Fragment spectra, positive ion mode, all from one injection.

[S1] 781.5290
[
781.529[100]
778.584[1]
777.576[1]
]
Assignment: Ion formula probably C38H78NaO14+. This ion alone may not settle the call. Eluted at 6.4 min.

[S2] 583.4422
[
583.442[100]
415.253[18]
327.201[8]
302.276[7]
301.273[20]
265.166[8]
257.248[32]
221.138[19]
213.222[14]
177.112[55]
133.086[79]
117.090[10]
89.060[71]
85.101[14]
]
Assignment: [M+H]+ of C30H62O10; a weak lead is Polidocanol, CCCCCCCCCCCCOCCOCCOCCOCCOCCOCCOCCOCCOCCO or something close to it. Eluted at 6.4 min.
Assigned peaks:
- 85.101: C6H13+
- 89.060: C4H9O2+
- 133.086: C6H13O3+
- 177.112: C8H17O4+
- 213.222: C14H29O+
- 221.138: C10H21O5+
- 257.248: C16H33O2+
- 301.273: C18H37O3+
- 327.201: C14H31O8+
- 415.253: C18H39O10+
- 583.442: C30H63O10+ precursor
Structure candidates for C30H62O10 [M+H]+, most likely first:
- Polidocanol, CCCCCCCCCCCCOCCOCCOCCOCCOCCOCCOCCOCCOCCO: 0.58
- other: 0.42

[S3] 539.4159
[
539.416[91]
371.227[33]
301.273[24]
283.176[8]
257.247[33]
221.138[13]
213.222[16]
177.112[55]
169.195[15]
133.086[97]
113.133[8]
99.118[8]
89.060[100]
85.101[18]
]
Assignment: [M+H]+ of C28H58O9; a weak lead is Octaethylene glycol monododecyl ether, CCCCCCCCCCCCOCCOCCOCCOCCOCCOCCOCCOCCO or something close to it. Class: Organooxygen compounds. Eluted at 6.4 min.
Assigned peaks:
- 85.101: C6H13+
- 89.060: C4H9O2+
- 113.133: C8H17+
- 133.086: C6H13O3+
- 169.195: C12H25+
- 177.112: C8H17O4+
- 213.222: C14H29O+
- 221.138: C10H21O5+
- 257.247: C16H33O2+
- 283.176: C12H27O7+
- 301.273: C18H37O3+
- 371.227: C16H35O9+
- 539.416: C28H59O9+ precursor
Structure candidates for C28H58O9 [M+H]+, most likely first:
- Octaethylene glycol monododecyl ether, CCCCCCCCCCCCOCCOCCOCCOCCOCCOCCOCCOCCO: 0.51
- other: 0.49

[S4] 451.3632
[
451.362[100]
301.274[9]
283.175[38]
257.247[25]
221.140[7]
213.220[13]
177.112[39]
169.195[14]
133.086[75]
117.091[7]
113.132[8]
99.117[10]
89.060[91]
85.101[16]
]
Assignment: [M+H]+ of C24H50O7; a weak lead is Hexaethylene glycol monododecyl ether, CCCCCCCCCCCCOCCOCCOCCOCCOCCOCCO or something close to it. Eluted at 6.5 min.
Assigned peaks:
- 85.101: C6H13+
- 99.117: C7H15+
- 113.132: C8H17+
- 117.091: C6H13O2+
- 169.195: C12H25+
- 257.247: C16H33O2+
- 283.175: C12H27O7+
- 301.274: C18H37O3+
- 451.362: C24H51O7+ precursor
Structure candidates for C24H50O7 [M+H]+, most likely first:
- Hexaethylene glycol monododecyl ether, CCCCCCCCCCCCOCCOCCOCCOCCOCCOCCO: 0.54
- other: 0.46

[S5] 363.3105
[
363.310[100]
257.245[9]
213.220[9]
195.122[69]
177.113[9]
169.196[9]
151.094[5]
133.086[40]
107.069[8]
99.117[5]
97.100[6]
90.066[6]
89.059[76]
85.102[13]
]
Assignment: [M+H]+ of C20H42O5; a weak lead is 3,6,9,12-Tetraoxatetracosan-1-ol, CCCCCCCCCCCCOCCOCCOCCOCCO or something close to it. Class: Organooxygen compounds. Eluted at 6.5 min.
Assigned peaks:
- 85.102: C6H13+
- 97.100: C7H13+
- 99.117: C7H15+
- 107.069: C4H11O3+
- 169.196: C12H25+
- 195.122: C8H19O5+
- 213.220: C14H29O+
- 363.310: C20H43O5+ precursor
Structure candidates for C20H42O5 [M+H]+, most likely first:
- 3,6,9,12-Tetraoxatetracosan-1-ol, CCCCCCCCCCCCOCCOCCOCCOCCO: 0.41
- other: 0.59

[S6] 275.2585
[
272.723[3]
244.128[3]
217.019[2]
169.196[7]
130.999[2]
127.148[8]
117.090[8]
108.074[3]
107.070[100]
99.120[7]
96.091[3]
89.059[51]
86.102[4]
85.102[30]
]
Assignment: Likely 2-(2-dodecoxyethoxy)ethanol, CCCCCCCCCCCCOCCOCCO or a close isomer (C16H34O3, [M+H]+). Class: Organooxygen compounds. Eluted at 6.5 min.
Assigned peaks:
- 85.102: C6H13+
- 107.070: C4H11O3+
- 117.090: C6H13O2+
- 127.148: C9H19+
- 169.196: C12H25+
Structure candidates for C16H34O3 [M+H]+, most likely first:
- 2-(2-dodecoxyethoxy)ethanol, CCCCCCCCCCCCOCCOCCO: 0.73
- other: 0.27

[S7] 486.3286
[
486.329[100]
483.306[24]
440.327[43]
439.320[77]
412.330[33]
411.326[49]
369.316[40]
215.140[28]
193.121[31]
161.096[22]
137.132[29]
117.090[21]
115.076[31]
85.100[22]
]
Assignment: Ion formula probably C30H45O5+. What was isolated is the M+1 isotope of that ion. Eluted at 6.5 min.

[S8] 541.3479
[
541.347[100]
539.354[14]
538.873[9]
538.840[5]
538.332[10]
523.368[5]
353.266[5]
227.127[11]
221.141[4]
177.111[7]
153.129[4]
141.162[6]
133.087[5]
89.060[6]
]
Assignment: Fragments with one fitting formula: 89.060 C4H9O2+. Often a marker: 89.060 (polyethylene glycol unit); isomers are possible. No confident formula. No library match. Eluted at 6.5 min.

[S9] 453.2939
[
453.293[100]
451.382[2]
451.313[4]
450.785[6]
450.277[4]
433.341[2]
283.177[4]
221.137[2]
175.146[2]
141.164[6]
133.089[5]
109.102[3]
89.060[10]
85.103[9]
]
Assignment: Fragments with one fitting formula: 141.164 C10H21+, 109.102 C8H13+, 89.060 C4H9O2+. Often a marker: 89.060 (polyethylene glycol unit); isomers are possible. No confident formula. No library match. Eluted at 6.6 min.

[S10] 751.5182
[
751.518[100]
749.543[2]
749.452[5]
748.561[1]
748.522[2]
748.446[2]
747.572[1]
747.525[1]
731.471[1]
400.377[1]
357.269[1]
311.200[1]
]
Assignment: Ion formula probably C37H76NaO13+. This ion alone may not settle the call. Eluted at 6.6 min.

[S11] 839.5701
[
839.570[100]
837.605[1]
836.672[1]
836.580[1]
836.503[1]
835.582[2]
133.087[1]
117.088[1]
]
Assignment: Ion formula probably C41H84NaO15+. This ion alone may not settle the call. Eluted at 6.6 min.

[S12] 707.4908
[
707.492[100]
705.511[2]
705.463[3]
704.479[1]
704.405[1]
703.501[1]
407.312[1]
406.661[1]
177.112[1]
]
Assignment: Ion formula probably C35H72NaO12+. This ion alone may not settle the call. Eluted at 6.6 min.

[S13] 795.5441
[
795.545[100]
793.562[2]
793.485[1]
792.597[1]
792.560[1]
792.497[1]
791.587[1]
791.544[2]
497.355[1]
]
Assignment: Ion formula probably C39H80NaO14+. This ion alone may not settle the call. Eluted at 6.6 min.

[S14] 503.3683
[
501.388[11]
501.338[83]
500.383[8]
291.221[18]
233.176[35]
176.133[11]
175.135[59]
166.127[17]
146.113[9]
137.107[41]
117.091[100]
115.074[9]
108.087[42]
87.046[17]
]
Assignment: Fragments with one fitting formula: 137.107 C8H13N2+. No confident formula. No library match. Eluted at 6.6 min.

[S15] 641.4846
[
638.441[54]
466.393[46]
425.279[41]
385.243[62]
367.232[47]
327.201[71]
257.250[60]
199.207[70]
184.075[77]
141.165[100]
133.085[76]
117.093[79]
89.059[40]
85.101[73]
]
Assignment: Fragments with one fitting formula: 85.101 C6H13+. No confident formula. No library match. Eluted at 6.6 min.
